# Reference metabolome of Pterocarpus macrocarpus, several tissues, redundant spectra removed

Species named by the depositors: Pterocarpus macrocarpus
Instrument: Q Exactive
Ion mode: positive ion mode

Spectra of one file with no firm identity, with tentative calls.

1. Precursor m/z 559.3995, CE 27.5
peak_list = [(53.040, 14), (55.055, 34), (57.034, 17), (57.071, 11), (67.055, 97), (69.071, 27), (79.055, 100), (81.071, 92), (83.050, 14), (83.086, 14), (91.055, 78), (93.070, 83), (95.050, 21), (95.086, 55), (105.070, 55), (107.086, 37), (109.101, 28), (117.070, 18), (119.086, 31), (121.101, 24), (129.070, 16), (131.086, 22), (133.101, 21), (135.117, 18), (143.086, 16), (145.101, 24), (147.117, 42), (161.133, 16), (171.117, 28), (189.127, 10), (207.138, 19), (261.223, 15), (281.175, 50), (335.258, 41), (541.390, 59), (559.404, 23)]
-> Tentative composition C34H55O6+. Estimated probability 0.81.
Assigned peaks: 53.040 C4H5+; 55.055 C4H7+; 57.034 C3H5O+; 57.071 C4H9+; 67.055 C5H7+; 69.071 C5H9+; 79.055 C6H7+; 81.071 C6H9+; 83.050 C5H7O+; 83.086 C6H11+; 91.055 C7H7+; 93.070 C7H9+; 95.050 C6H7O+; 95.086 C7H11+; 105.070 C8H9+; 107.086 C8H11+; 109.101 C8H13+; 117.070 C9H9+; 119.086 C9H11+; 121.101 C9H13+; 129.070 C10H9+; 131.086 C10H11+; 133.101 C10H13+; 135.117 C10H15+; 143.086 C11H11+; 145.101 C11H13+; 147.117 C11H15+; 161.133 C12H17+; 171.117 C13H15+; 189.127 C13H17O+; 207.138 C13H19O2+; 261.223 C18H29O+; 281.175 C16H25O4+; 541.390 C34H53O5+ loss of H2O; 559.404 C34H55O6+ precursor

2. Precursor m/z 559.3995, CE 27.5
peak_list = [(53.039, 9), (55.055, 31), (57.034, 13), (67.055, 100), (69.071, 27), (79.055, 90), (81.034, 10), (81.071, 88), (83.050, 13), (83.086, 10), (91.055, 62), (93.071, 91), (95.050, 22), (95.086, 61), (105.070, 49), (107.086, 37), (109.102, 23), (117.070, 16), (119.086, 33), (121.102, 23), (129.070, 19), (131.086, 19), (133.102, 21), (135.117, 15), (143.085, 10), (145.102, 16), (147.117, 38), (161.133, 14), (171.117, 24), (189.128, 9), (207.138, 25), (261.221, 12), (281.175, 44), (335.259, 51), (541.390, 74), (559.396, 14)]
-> Tentative composition C34H55O6+. Estimated probability 0.81.
Assigned peaks: 53.039 C4H5+; 55.055 C4H7+; 57.034 C3H5O+; 67.055 C5H7+; 69.071 C5H9+; 79.055 C6H7+; 81.034 C5H5O+; 81.071 C6H9+; 83.050 C5H7O+; 83.086 C6H11+; 91.055 C7H7+; 93.071 C7H9+; 95.050 C6H7O+; 95.086 C7H11+; 105.070 C8H9+; 107.086 C8H11+; 109.102 C8H13+; 117.070 C9H9+; 119.086 C9H11+; 121.102 C9H13+; 129.070 C10H9+; 131.086 C10H11+; 133.102 C10H13+; 135.117 C10H15+; 143.085 C11H11+; 145.102 C11H13+; 147.117 C11H15+; 161.133 C12H17+; 171.117 C13H15+; 189.128 C13H17O+; 207.138 C13H19O2+; 281.175 C16H25O4+; 335.259 C21H35O3+; 541.390 C34H53O5+ loss of H2O; 559.396 C34H55O6+ precursor

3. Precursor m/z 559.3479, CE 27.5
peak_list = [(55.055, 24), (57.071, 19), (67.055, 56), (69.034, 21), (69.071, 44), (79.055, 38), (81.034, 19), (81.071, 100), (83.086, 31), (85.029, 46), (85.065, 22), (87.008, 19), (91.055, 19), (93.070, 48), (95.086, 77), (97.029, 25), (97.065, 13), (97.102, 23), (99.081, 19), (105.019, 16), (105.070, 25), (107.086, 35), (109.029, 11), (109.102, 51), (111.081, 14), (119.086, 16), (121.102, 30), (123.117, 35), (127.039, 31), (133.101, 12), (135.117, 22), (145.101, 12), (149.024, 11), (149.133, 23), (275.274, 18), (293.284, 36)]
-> Low-mass fragments fit 149.133 C11H17+, 145.101 C11H13+, 135.117 C10H15+, 133.101 C10H13+, 127.039 C6H7O3+, 123.117 C9H15+, 121.102 C9H13+, 119.086 C9H11+, 111.081 C7H11O+, 109.102 C8H13+, 109.029 C6H5O2+, 107.086 C8H11+, 105.070 C8H9+, 105.019 C3H5O4+, 99.081 C6H11O+, 97.102 C7H13+, 97.065 C6H9O+, 95.086 C7H11+, 93.070 C7H9+, 91.055 C7H7+, 85.065 C5H9O+, 85.029 C4H5O2+, 83.086 C6H11+, 79.055 C6H7+. Often a marker: 91.055 (benzyl or tropylium); isomers are possible. No confident formula. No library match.

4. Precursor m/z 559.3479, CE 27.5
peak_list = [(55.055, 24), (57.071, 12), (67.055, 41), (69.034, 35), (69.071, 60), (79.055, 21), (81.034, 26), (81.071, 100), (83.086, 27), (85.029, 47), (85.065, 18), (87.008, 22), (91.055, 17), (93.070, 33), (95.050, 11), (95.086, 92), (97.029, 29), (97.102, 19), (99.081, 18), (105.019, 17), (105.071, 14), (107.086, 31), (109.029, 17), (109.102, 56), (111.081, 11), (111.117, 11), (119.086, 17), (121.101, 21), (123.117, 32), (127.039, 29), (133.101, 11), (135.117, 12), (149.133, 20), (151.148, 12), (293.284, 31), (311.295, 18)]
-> Low-mass fragments fit 151.148 C11H19+, 149.133 C11H17+, 135.117 C10H15+, 133.101 C10H13+, 127.039 C6H7O3+, 123.117 C9H15+, 121.101 C9H13+, 119.086 C9H11+, 111.117 C8H15+, 111.081 C7H11O+, 109.102 C8H13+, 109.029 C6H5O2+, 107.086 C8H11+, 105.071 C8H9+, 105.019 C3H5O4+, 99.081 C6H11O+, 97.102 C7H13+, 97.029 C5H5O2+, 95.086 C7H11+, 95.050 C6H7O+, 93.070 C7H9+, 85.065 C5H9O+, 83.086 C6H11+. No confident formula. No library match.

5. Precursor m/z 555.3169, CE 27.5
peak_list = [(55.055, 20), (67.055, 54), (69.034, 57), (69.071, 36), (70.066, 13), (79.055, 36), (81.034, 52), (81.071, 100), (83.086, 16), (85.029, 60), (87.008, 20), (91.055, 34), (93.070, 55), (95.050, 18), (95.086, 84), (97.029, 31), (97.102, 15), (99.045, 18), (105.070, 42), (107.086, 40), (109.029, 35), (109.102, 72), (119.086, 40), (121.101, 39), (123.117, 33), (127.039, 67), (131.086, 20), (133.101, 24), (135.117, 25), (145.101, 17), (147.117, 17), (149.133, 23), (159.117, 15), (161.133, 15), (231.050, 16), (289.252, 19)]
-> Low-mass fragments fit 161.133 C12H17+, 159.117 C12H15+, 149.133 C11H17+, 147.117 C11H15+, 145.101 C11H13+, 135.117 C10H15+, 133.101 C10H13+, 131.086 C10H11+, 127.039 C6H7O3+, 123.117 C9H15+, 121.101 C9H13+, 119.086 C9H11+, 109.102 C8H13+, 109.029 C6H5O2+, 107.086 C8H11+, 105.070 C8H9+, 99.045 C5H7O2+, 97.102 C7H13+, 97.029 C5H5O2+, 95.086 C7H11+, 95.050 C6H7O+, 93.070 C7H9+, 91.055 C7H7+, 87.008 C3H3O3+, 85.029 C4H5O2+, 83.086 C6H11+. Often a marker: 91.055 (benzyl or tropylium); isomers are possible. No confident formula. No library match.

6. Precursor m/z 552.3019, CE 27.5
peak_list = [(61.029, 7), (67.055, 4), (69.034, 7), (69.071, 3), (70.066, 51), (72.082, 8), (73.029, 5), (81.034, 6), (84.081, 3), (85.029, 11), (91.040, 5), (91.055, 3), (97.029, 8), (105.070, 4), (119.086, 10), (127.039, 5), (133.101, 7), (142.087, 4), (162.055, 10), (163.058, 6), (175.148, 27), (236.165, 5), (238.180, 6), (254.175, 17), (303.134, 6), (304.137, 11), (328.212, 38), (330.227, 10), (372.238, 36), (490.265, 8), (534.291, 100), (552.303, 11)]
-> Losses from the precursor: C6H12O6 to 372.238. Low-mass fragments fit 133.101 C10H13+, 119.086 C9H11+, 97.029 C5H5O2+, 85.029 C4H5O2+, 81.034 C5H5O+. No confident formula. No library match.

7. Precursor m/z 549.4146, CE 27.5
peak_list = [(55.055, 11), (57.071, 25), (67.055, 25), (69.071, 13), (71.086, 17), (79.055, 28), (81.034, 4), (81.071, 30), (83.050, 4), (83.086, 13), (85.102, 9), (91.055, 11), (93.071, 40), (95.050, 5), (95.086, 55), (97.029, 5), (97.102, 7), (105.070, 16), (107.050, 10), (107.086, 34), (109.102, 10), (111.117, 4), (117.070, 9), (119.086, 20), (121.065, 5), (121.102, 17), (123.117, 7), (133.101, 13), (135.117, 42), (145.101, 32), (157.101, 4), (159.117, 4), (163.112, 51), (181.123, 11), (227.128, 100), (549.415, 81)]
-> Tentative composition C33H57O6+. The call may need more than this one scan. Estimated probability 0.64.
Assigned peaks: 55.055 C4H7+; 57.071 C4H9+; 67.055 C5H7+; 69.071 C5H9+; 71.086 C5H11+; 79.055 C6H7+; 81.071 C6H9+; 83.086 C6H11+; 85.102 C6H13+; 91.055 C7H7+; 93.071 C7H9+; 95.050 C6H7O+; 95.086 C7H11+; 97.029 C5H5O2+; 97.102 C7H13+; 105.070 C8H9+; 107.050 C7H7O+; 107.086 C8H11+; 109.102 C8H13+; 117.070 C9H9+; 119.086 C9H11+; 121.065 C8H9O+; 121.102 C9H13+; 123.117 C9H15+; 133.101 C10H13+; 135.117 C10H15+; 145.101 C11H13+; 157.101 C12H13+; 163.112 C11H15O+; 181.123 C11H17O2+; 227.128 C12H19O4+; 549.415 C33H57O6+ precursor

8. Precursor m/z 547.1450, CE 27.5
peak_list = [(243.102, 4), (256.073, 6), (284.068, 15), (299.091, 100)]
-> Tentatively 6''-O-Malonylwistin, COc1ccc(-c2coc3cc(OC4OC(COC(=O)CC(=O)O)C(O)C(O)C4O)c(OC)cc3c2=O)cc1 or a related isomer (C26H26O13, [M+H]+). Class: Isoflavonoids. Estimated probability 0.60.
Candidates for C26H26O13 [M+H]+, with the chance of each: 6''-O-Malonylwistin, COc1ccc(-c2coc3cc(OC4OC(COC(=O)CC(=O)O)C(O)C(O)C4O)c(OC)cc3c2=O)cc1 60%; something else 40%
Assigned peaks: 284.068 C16H12O5+•; 299.091 C17H15O5+

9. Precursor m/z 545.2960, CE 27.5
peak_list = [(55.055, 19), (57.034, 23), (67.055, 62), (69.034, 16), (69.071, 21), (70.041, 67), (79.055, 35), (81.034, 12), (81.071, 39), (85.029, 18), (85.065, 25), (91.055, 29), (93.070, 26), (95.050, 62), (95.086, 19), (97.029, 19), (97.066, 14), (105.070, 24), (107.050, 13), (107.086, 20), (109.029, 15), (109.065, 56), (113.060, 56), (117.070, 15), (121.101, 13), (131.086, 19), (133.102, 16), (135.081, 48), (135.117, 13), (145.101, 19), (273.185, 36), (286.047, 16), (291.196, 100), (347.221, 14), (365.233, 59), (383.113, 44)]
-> Losses from the precursor: C6H12O6 to 365.233. Low-mass fragments fit 145.101 C11H13+, 135.117 C10H15+, 135.081 C9H11O+, 133.102 C10H13+, 131.086 C10H11+, 121.101 C9H13+, 117.070 C9H9+, 113.060 C6H9O2+, 109.065 C7H9O+, 109.029 C6H5O2+, 107.086 C8H11+, 107.050 C7H7O+, 105.070 C8H9+, 97.029 C5H5O2+, 95.050 C6H7O+, 93.070 C7H9+, 91.055 C7H7+, 85.065 C5H9O+, 85.029 C4H5O2+, 79.055 C6H7+. Often a marker: 91.055 (benzyl or tropylium); isomers are possible. No confident formula. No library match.

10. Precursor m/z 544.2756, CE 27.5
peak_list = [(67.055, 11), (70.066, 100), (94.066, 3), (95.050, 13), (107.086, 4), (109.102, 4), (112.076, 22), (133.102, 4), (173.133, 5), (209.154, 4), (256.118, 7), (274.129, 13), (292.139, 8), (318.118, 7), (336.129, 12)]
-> C26H42NO11+; most likely C26H41NO11 as [M+H]+. No structure assigned. Estimated probability 0.82.
Assigned peaks: 67.055 C5H7+; 70.066 C4H8N+; 95.050 C6H7O+; 112.076 C6H10NO+; 173.133 C13H17+; 209.154 C13H21O2+; 256.118 C12H18NO5+; 274.129 C12H20NO6+; 292.139 C12H22NO7+; 318.118 C13H20NO8+; 336.129 C13H22NO9+

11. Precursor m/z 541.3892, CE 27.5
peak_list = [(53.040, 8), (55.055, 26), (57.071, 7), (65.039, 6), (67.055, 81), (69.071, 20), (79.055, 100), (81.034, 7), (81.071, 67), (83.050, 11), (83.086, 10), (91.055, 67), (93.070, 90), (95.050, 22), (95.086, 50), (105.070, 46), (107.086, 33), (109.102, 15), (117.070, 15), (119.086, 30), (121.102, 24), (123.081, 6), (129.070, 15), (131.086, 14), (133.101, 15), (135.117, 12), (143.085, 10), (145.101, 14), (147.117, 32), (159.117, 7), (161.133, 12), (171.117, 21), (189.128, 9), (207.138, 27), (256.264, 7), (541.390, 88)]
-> Tentative composition C34H53O5+.
Assigned peaks: 53.040 C4H5+; 55.055 C4H7+; 57.071 C4H9+; 65.039 C5H5+; 67.055 C5H7+; 69.071 C5H9+; 79.055 C6H7+; 81.034 C5H5O+; 81.071 C6H9+; 83.050 C5H7O+; 83.086 C6H11+; 91.055 C7H7+; 93.070 C7H9+; 95.050 C6H7O+; 95.086 C7H11+; 105.070 C8H9+; 107.086 C8H11+; 109.102 C8H13+; 117.070 C9H9+; 119.086 C9H11+; 121.102 C9H13+; 123.081 C8H11O+; 129.070 C10H9+; 131.086 C10H11+; 133.101 C10H13+; 135.117 C10H15+; 143.085 C11H11+; 145.101 C11H13+; 147.117 C11H15+; 159.117 C12H15+; 161.133 C12H17+; 171.117 C13H15+; 189.128 C13H17O+; 207.138 C13H19O2+; 541.390 C34H53O5+ precursor

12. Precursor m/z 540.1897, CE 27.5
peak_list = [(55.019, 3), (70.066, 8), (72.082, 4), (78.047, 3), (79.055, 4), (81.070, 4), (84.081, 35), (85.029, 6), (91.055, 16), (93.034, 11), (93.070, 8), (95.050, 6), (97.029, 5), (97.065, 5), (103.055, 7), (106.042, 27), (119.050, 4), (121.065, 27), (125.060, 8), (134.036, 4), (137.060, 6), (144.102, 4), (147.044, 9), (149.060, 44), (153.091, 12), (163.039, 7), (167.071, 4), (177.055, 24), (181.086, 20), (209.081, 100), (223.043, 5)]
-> Low-mass fragments fit 125.060 C7H9O2+, 121.065 C8H9O+, 103.055 C8H7+, 97.029 C5H5O2+, 93.070 C7H9+, 93.034 C6H5O+, 91.055 C7H7+. Often a marker: 91.055 (benzyl or tropylium); isomers are possible. No confident formula. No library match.

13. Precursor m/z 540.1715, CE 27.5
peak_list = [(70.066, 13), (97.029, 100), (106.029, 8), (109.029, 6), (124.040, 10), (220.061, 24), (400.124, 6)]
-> C24H30NO13+; most likely C24H29NO13 as [M+H]+. No structure assigned. Class: Organooxygen compounds. Estimated probability 0.89.
Assigned peaks: 70.066 C4H8N+; 97.029 C5H5O2+; 106.029 C6H4NO+; 109.029 C6H5O2+; 124.040 C6H6NO2+; 220.061 C11H10NO4+; 400.124 C17H22NO10+

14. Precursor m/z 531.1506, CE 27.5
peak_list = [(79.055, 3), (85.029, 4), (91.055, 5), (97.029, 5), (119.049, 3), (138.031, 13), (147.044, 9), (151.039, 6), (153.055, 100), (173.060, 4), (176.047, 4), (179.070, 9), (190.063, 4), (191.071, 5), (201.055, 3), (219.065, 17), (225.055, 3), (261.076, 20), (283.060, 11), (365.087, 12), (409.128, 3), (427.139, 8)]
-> Tentative composition C26H27O12+. Estimated probability 0.63.
Assigned peaks: 91.055 C7H7+; 97.029 C5H5O2+; 138.031 C7H6O3+•; 147.044 C9H7O2+; 151.039 C8H7O3+; 153.055 C8H9O3+; 173.060 C11H9O2+; 179.070 C10H11O3+; 191.071 C11H11O3+; 219.065 C12H11O4+; 261.076 C14H13O5+; 283.060 C16H11O5+; 365.087 C17H17O9+; 427.139 C23H23O8+

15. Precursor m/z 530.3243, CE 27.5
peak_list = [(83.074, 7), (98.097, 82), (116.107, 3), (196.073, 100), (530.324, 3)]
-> Ranked ion formulas (unconfirmed): C27H49NO7P+ (91% of fragment height). Top candidate: [M+H]+ of C27H48NO7P. Assuming C27H49NO7P+: fragment formulas: 196.073 C6H15NO4P+, 98.097 C6H12N+. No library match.

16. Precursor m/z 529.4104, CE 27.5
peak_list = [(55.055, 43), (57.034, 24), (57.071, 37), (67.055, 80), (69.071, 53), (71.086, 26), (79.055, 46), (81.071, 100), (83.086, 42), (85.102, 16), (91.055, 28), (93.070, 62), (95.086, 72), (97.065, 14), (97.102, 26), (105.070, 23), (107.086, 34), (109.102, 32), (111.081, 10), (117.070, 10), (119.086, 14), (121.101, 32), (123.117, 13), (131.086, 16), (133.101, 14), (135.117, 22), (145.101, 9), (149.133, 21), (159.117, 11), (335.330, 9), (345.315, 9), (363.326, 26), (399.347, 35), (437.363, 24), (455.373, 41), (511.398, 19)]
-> Tentative composition C30H57O7+. Estimated probability 0.65.
Assigned peaks: 55.055 C4H7+; 57.034 C3H5O+; 57.071 C4H9+; 67.055 C5H7+; 69.071 C5H9+; 71.086 C5H11+; 79.055 C6H7+; 81.071 C6H9+; 83.086 C6H11+; 85.102 C6H13+; 91.055 C7H7+; 93.070 C7H9+; 95.086 C7H11+; 97.065 C6H9O+; 97.102 C7H13+; 105.070 C8H9+; 107.086 C8H11+; 109.102 C8H13+; 111.081 C7H11O+; 117.070 C9H9+; 119.086 C9H11+; 121.101 C9H13+; 123.117 C9H15+; 131.086 C10H11+; 133.101 C10H13+; 135.117 C10H15+; 145.101 C11H13+; 149.133 C11H17+; 159.117 C12H15+; 363.326 C24H43O2+; 399.347 C24H47O4+; 437.363 C27H49O4+ loss of C3H8O3; 455.373 C27H51O5+ loss of C3H6O2
